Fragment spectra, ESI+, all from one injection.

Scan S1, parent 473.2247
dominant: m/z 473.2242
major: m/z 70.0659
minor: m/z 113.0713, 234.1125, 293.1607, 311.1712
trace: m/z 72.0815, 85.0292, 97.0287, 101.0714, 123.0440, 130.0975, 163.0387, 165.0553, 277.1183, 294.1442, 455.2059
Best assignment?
Mass differences fit C6H10O5 to 311.1712, C6H12O6 to 293.1607. Fragments with one fitting formula: 130.0975 C5H12N3O+, 123.0440 C7H7O2+, 113.0713 C5H9N2O+. No formula scored well. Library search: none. CE 27.5.

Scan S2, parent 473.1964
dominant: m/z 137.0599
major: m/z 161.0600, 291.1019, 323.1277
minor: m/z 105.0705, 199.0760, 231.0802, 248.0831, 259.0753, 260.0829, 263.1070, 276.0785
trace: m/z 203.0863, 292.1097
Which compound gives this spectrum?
Tentative formulas, best first: C29H29O6+, score 0.84. Under C29H29O6+: peaks explained: 323.1277 C20H19O4+, 291.1019 C19H15O3+, 263.1070 C18H15O2+, 259.0753 C18H11O2+, 231.0802 C17H11O+, 203.0863 C16H11+, 199.0760 C13H11O2+, 161.0600 C10H9O2+, 137.0599 C8H9O2+, 105.0705 C8H9+. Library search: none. CE 27.5.

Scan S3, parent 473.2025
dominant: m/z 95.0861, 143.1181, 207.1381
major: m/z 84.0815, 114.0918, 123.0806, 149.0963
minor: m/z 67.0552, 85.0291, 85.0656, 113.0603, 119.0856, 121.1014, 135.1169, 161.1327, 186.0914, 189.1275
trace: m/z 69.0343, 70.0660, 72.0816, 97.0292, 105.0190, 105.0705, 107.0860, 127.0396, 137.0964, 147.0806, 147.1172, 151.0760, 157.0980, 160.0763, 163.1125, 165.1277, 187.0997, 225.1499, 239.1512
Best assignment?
Mass differences fit C12H20O10 to 149.0963. Fragments with one fitting formula: 165.1277 C11H17O+, 163.1125 C11H15O+, 161.1327 C12H17+, 157.0980 C7H13N2O2+, 151.0760 C9H11O2+, 149.0963 C10H13O+, 147.1172 C11H15+, 143.1181 C7H15N2O+, 137.0964 C9H13O+, 135.1169 C10H15+, 127.0396 C6H7O3+, 123.0806 C8H11O+, 121.1014 C9H13+, 119.0856 C9H11+, 114.0918 C6H12NO+, 113.0603 C6H9O2+, 107.0860 C8H11+, 105.0705 C8H9+, 105.0190 C3H5O4+, 97.0292 C5H5O2+, 95.0861 C7H11+, 85.0291 C4H5O2+, 84.0815 C5H10N+. No formula scored well. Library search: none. CE 27.5.

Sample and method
Study organism: Selaginella moellendorffii
Instrument: Q Exactive
Study: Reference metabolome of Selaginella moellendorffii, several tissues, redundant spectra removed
